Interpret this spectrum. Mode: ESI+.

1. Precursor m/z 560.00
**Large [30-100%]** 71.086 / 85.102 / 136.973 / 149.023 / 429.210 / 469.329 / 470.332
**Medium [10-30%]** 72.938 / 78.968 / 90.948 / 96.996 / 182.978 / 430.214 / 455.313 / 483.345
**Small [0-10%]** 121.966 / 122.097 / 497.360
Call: Not annotated. It comes off at 47.4 min.

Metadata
Acquired on: Q Exactive
Sample: run type: blank
Project: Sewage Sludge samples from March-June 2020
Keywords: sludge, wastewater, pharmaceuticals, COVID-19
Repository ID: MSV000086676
